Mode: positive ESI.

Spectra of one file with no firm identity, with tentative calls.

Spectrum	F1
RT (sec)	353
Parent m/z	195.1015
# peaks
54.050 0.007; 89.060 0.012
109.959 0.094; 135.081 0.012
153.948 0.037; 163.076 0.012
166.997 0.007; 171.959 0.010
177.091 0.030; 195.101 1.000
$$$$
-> Ion C11H15O3+, likely [M+H]+ of C11H14O3; structure open.

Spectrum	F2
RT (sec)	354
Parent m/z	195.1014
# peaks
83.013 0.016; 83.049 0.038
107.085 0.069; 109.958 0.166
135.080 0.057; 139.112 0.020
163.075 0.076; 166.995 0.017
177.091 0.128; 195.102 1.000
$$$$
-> Ion C11H15O3+, likely [M+H]+ of C11H14O3; structure open. Class: Pyrans.
Ranked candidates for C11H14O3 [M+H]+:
0.19 nectriapyrone, CC=C(C)c1cc(OC)c(C)c(=O)o1
0.03 6-[(E)-but-2-en-2-yl]-2-methoxy-3-methylpyran-4-one, CC=C(C)c1cc(=O)c(C)c(OC)o1
0.03 6-methoxy-3,5-dimethyl-4-prop-2-enylpyran-2-one, C=CCc1c(C)c(OC)oc(=O)c1C
0.75 none of these
Assigned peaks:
83.013: C4H3O2+
83.049: C5H7O+
107.085: C8H11+
135.080: C9H11O+
139.112: C9H15O+
163.075: C10H11O2+
177.091: C11H13O2+
195.102: precursor

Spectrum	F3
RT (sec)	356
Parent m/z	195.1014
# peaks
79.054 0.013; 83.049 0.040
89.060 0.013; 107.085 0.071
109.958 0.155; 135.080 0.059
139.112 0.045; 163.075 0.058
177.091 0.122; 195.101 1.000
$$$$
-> Ion C11H15O3+, likely [M+H]+ of C11H14O3; structure open.
Ranked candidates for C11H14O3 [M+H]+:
0.19 nectriapyrone, CC=C(C)c1cc(OC)c(C)c(=O)o1
0.03 6-[(E)-but-2-en-2-yl]-2-methoxy-3-methylpyran-4-one, CC=C(C)c1cc(=O)c(C)c(OC)o1
0.03 6-methoxy-3,5-dimethyl-4-prop-2-enylpyran-2-one, C=CCc1c(C)c(OC)oc(=O)c1C
0.75 none of these
Assigned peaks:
79.054: C6H7+
83.049: C5H7O+
107.085: C8H11+
135.080: C9H11O+
139.112: C9H15O+
163.075: C10H11O2+
177.091: C11H13O2+
195.101: precursor

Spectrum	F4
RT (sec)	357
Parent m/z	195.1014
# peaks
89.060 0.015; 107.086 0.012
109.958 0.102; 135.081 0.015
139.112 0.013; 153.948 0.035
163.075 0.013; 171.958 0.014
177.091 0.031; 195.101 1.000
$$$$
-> Ion C11H15O3+, likely [M+H]+ of C11H14O3; structure open.

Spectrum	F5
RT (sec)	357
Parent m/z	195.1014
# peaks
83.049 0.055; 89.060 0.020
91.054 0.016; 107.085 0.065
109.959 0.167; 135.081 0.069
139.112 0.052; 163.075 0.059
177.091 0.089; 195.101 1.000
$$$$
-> Ion C11H15O3+, likely [M+H]+ of C11H14O3; structure open.
Ranked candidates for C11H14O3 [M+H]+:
0.19 nectriapyrone, CC=C(C)c1cc(OC)c(C)c(=O)o1
0.03 6-[(E)-but-2-en-2-yl]-2-methoxy-3-methylpyran-4-one, CC=C(C)c1cc(=O)c(C)c(OC)o1
0.03 6-methoxy-3,5-dimethyl-4-prop-2-enylpyran-2-one, C=CCc1c(C)c(OC)oc(=O)c1C
0.75 none of these
Assigned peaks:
83.049: C5H7O+
91.054: C7H7+
107.085: C8H11+
135.081: C9H11O+
139.112: C9H15O+
163.075: C10H11O2+
177.091: C11H13O2+
195.101: precursor

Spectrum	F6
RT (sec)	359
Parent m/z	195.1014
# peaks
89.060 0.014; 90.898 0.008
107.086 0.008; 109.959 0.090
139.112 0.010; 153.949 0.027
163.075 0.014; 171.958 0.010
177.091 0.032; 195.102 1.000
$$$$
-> Ion C11H15O3+, likely [M+H]+ of C11H14O3; structure open.

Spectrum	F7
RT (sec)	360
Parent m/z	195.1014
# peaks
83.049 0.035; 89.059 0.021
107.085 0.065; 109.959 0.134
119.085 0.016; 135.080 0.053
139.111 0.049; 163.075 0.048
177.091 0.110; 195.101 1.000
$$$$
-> Ion C11H15O3+, likely [M+H]+ of C11H14O3; structure open.
Ranked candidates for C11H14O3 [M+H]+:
0.19 nectriapyrone, CC=C(C)c1cc(OC)c(C)c(=O)o1
0.03 6-[(E)-but-2-en-2-yl]-2-methoxy-3-methylpyran-4-one, CC=C(C)c1cc(=O)c(C)c(OC)o1
0.03 6-methoxy-3,5-dimethyl-4-prop-2-enylpyran-2-one, C=CCc1c(C)c(OC)oc(=O)c1C
0.75 none of these
Assigned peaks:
83.049: C5H7O+
107.085: C8H11+
119.085: C9H11+
135.080: C9H11O+
139.111: C9H15O+
163.075: C10H11O2+
177.091: C11H13O2+
195.101: precursor

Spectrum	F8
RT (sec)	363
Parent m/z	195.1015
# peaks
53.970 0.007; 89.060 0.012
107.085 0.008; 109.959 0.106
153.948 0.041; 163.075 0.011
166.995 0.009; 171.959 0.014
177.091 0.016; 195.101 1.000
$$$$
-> Ion C11H15O3+, likely [M+H]+ of C11H14O3; structure open.

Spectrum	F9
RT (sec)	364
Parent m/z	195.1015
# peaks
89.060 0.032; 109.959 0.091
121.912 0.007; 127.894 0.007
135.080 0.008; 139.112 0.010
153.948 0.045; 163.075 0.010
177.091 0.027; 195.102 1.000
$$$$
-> Ion C11H15O3+, likely [M+H]+ of C11H14O3; structure open.

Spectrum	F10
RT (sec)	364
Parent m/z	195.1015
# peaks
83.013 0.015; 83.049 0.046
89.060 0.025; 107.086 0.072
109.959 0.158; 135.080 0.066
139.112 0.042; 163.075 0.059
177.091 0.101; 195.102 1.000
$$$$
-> Ion C11H15O3+, likely [M+H]+ of C11H14O3; structure open.
Ranked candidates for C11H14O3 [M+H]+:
0.19 nectriapyrone, CC=C(C)c1cc(OC)c(C)c(=O)o1
0.03 6-[(E)-but-2-en-2-yl]-2-methoxy-3-methylpyran-4-one, CC=C(C)c1cc(=O)c(C)c(OC)o1
0.03 6-methoxy-3,5-dimethyl-4-prop-2-enylpyran-2-one, C=CCc1c(C)c(OC)oc(=O)c1C
0.75 none of these
Assigned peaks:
83.013: C4H3O2+
83.049: C5H7O+
107.086: C8H11+
135.080: C9H11O+
139.112: C9H15O+
163.075: C10H11O2+
177.091: C11H13O2+
195.102: precursor

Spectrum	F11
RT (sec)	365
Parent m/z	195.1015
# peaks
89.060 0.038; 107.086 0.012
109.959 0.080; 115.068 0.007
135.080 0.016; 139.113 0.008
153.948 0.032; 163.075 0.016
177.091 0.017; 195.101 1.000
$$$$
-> Ion C11H15O3+, likely [M+H]+ of C11H14O3; structure open.

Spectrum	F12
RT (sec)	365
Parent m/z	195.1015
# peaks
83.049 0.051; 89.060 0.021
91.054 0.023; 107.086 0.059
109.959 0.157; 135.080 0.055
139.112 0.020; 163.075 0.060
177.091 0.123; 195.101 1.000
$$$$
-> Ion C11H15O3+, likely [M+H]+ of C11H14O3; structure open.
Ranked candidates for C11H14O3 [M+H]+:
0.19 nectriapyrone, CC=C(C)c1cc(OC)c(C)c(=O)o1
0.03 6-[(E)-but-2-en-2-yl]-2-methoxy-3-methylpyran-4-one, CC=C(C)c1cc(=O)c(C)c(OC)o1
0.03 6-methoxy-3,5-dimethyl-4-prop-2-enylpyran-2-one, C=CCc1c(C)c(OC)oc(=O)c1C
0.75 none of these
Assigned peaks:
83.049: C5H7O+
91.054: C7H7+
107.086: C8H11+
135.080: C9H11O+
139.112: C9H15O+
163.075: C10H11O2+
177.091: C11H13O2+
195.101: precursor

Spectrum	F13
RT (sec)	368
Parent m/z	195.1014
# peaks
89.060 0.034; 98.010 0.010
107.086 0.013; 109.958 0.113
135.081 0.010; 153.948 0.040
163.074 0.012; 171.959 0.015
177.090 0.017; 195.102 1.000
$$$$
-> Ion C11H15O3+, likely [M+H]+ of C11H14O3; structure open.

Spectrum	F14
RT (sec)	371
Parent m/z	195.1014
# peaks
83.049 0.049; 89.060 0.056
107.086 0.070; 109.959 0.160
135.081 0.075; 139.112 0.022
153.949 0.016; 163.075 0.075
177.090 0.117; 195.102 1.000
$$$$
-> Ion C11H15O3+, likely [M+H]+ of C11H14O3; structure open.
Ranked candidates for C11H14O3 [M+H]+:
0.19 nectriapyrone, CC=C(C)c1cc(OC)c(C)c(=O)o1
0.03 6-[(E)-but-2-en-2-yl]-2-methoxy-3-methylpyran-4-one, CC=C(C)c1cc(=O)c(C)c(OC)o1
0.03 6-methoxy-3,5-dimethyl-4-prop-2-enylpyran-2-one, C=CCc1c(C)c(OC)oc(=O)c1C
0.75 none of these
Assigned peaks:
83.049: C5H7O+
107.086: C8H11+
135.081: C9H11O+
139.112: C9H15O+
163.075: C10H11O2+
177.090: C11H13O2+
195.102: precursor

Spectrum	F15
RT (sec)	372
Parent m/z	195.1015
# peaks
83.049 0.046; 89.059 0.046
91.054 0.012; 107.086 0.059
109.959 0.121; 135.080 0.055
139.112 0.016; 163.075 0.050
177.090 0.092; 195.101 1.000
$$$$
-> Ion C11H15O3+, likely [M+H]+ of C11H14O3; structure open.
Ranked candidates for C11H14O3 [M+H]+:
0.19 nectriapyrone, CC=C(C)c1cc(OC)c(C)c(=O)o1
0.03 6-[(E)-but-2-en-2-yl]-2-methoxy-3-methylpyran-4-one, CC=C(C)c1cc(=O)c(C)c(OC)o1
0.03 6-methoxy-3,5-dimethyl-4-prop-2-enylpyran-2-one, C=CCc1c(C)c(OC)oc(=O)c1C
0.75 none of these
Assigned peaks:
83.049: C5H7O+
91.054: C7H7+
107.086: C8H11+
135.080: C9H11O+
139.112: C9H15O+
163.075: C10H11O2+
177.090: C11H13O2+
195.101: precursor

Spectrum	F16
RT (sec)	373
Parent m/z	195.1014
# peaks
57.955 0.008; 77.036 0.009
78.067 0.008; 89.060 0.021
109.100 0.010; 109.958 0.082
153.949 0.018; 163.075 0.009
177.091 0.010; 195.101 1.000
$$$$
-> Ion C11H15O3+, likely [M+H]+ of C11H14O3; structure open.

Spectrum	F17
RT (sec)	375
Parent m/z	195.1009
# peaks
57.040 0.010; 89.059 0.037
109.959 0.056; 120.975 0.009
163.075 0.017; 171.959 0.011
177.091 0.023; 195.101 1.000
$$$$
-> Ion C11H15O3+, likely [M+H]+ of C11H14O3; structure open.

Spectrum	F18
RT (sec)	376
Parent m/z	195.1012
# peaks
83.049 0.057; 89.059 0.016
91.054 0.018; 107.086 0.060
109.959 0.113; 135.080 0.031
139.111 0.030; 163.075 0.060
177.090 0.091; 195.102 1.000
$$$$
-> Ion C11H15O3+, likely [M+H]+ of C11H14O3; structure open.
Ranked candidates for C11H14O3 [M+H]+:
0.19 nectriapyrone, CC=C(C)c1cc(OC)c(C)c(=O)o1
0.03 6-[(E)-but-2-en-2-yl]-2-methoxy-3-methylpyran-4-one, CC=C(C)c1cc(=O)c(C)c(OC)o1
0.03 6-methoxy-3,5-dimethyl-4-prop-2-enylpyran-2-one, C=CCc1c(C)c(OC)oc(=O)c1C
0.75 none of these
Assigned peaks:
83.049: C5H7O+
91.054: C7H7+
107.086: C8H11+
135.080: C9H11O+
139.111: C9H15O+
163.075: C10H11O2+
177.090: C11H13O2+
195.102: precursor

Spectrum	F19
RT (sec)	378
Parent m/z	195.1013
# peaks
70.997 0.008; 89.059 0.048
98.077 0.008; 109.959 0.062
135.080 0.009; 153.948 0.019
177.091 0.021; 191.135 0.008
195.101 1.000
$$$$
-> Ion formula probably C11H15O3+. A better scan would help confirm this.

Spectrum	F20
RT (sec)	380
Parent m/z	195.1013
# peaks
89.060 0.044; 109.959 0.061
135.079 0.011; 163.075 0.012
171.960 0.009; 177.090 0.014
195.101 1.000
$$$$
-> Ion C11H15O3+, likely [M+H]+ of C11H14O3; structure open.

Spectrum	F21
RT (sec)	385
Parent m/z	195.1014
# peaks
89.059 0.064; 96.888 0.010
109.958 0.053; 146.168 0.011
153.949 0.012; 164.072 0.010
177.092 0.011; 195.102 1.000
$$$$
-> Ion formula C11H15O3+; adduct and structure open. A better scan would help confirm this.

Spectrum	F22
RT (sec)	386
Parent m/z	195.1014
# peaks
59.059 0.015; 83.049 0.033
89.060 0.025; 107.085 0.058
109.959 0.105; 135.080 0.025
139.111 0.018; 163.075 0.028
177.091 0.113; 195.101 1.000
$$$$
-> Ion C11H15O3+, likely [M+H]+ of C11H14O3; structure open.
Ranked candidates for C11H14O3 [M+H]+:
0.19 nectriapyrone, CC=C(C)c1cc(OC)c(C)c(=O)o1
0.03 6-[(E)-but-2-en-2-yl]-2-methoxy-3-methylpyran-4-one, CC=C(C)c1cc(=O)c(C)c(OC)o1
0.03 6-methoxy-3,5-dimethyl-4-prop-2-enylpyran-2-one, C=CCc1c(C)c(OC)oc(=O)c1C
0.75 none of these
Assigned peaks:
83.049: C5H7O+
107.085: C8H11+
135.080: C9H11O+
139.111: C9H15O+
163.075: C10H11O2+
177.091: C11H13O2+
195.101: precursor

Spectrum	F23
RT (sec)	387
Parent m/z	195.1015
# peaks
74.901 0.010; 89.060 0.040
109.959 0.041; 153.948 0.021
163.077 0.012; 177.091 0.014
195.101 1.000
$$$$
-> Ion C11H15O3+, likely [M+H]+ of C11H14O3; structure open.

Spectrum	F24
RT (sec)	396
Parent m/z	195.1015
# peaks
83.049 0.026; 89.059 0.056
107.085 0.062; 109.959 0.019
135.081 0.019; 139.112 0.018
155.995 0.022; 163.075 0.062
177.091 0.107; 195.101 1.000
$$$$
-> Ion C11H15O3+, likely [M+H]+ of C11H14O3; structure open.
Ranked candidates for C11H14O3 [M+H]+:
0.19 nectriapyrone, CC=C(C)c1cc(OC)c(C)c(=O)o1
0.03 6-[(E)-but-2-en-2-yl]-2-methoxy-3-methylpyran-4-one, CC=C(C)c1cc(=O)c(C)c(OC)o1
0.03 6-methoxy-3,5-dimethyl-4-prop-2-enylpyran-2-one, C=CCc1c(C)c(OC)oc(=O)c1C
0.75 none of these
Assigned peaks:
83.049: C5H7O+
107.085: C8H11+
135.081: C9H11O+
139.112: C9H15O+
163.075: C10H11O2+
177.091: C11H13O2+
195.101: precursor

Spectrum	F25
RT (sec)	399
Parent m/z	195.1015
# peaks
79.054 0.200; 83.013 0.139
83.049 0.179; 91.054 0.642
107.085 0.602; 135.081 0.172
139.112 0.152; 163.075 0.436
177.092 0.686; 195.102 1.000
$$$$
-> Ion C11H15O3+, likely [M+H]+ of C11H14O3; structure open.
Ranked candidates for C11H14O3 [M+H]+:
0.18 nectriapyrone, CC=C(C)c1cc(OC)c(C)c(=O)o1
0.06 6-methoxy-3,5-dimethyl-4-prop-2-enylpyran-2-one, C=CCc1c(C)c(OC)oc(=O)c1C
0.03 6-[(E)-but-2-en-2-yl]-2-methoxy-3-methylpyran-4-one, CC=C(C)c1cc(=O)c(C)c(OC)o1
0.73 none of these
Assigned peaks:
79.054: C6H7+
83.013: C4H3O2+
83.049: C5H7O+
91.054: C7H7+
107.085: C8H11+
135.081: C9H11O+
139.112: C9H15O+
163.075: C10H11O2+
177.092: C11H13O2+
195.102: precursor

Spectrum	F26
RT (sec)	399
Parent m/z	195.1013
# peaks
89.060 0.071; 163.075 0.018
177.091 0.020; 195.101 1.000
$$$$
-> Ion C11H15O3+, likely [M+H]+ of C11H14O3; structure open.
Ranked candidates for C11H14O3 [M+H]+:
0.07 10,12-dioxatetracyclo[7.2.1.13,6.02,7]tridec-4-en-8-ol, OC1C2OCC(O2)C2C3C=CC(C3)C12
0.06 11,12-dioxatetracyclo[7.2.1.13,6.02,7]tridec-4-en-8-ol, OC1C2COC(O2)C2C3C=CC(C3)C12
0.06 5-methoxy-2-phenyl-1,3-dioxane, COC1COC(c2ccccc2)OC1
0.81 none of these
Assigned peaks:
163.075: C10H11O2+
177.091: C11H13O2+
195.101: precursor

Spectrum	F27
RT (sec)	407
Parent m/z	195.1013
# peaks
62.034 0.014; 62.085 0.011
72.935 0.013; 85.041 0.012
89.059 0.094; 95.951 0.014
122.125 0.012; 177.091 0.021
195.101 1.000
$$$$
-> Ion formula probably C11H15O3+.
Ranked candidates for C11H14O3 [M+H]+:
0.09 5-methyl-2-phenyl-1,3-dioxan-5-ol, CC1(O)COC(c2ccccc2)OC1
0.05 10,12-dioxatetracyclo[7.2.1.13,6.02,7]tridec-4-en-8-ol, OC1C2OCC(O2)C2C3C=CC(C3)C12
0.05 11,12-dioxatetracyclo[7.2.1.13,6.02,7]tridec-4-en-8-ol, OC1C2COC(O2)C2C3C=CC(C3)C12
0.81 none of these
Assigned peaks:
177.091: C11H13O2+
195.101: precursor

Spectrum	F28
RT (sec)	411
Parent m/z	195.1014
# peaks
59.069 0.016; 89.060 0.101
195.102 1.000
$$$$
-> Ion formula probably C11H15O3+. A better scan would help confirm this.
Ranked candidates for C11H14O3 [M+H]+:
0.21 10,12-dioxatetracyclo[7.2.1.13,6.02,7]tridec-4-en-8-ol, OC1C2OCC(O2)C2C3C=CC(C3)C12
0.04 11,12-dioxatetracyclo[7.2.1.13,6.02,7]tridec-4-en-8-ol, OC1C2COC(O2)C2C3C=CC(C3)C12
0.03 5-methoxy-2-phenyl-1,3-dioxane, COC1COC(c2ccccc2)OC1
0.72 none of these
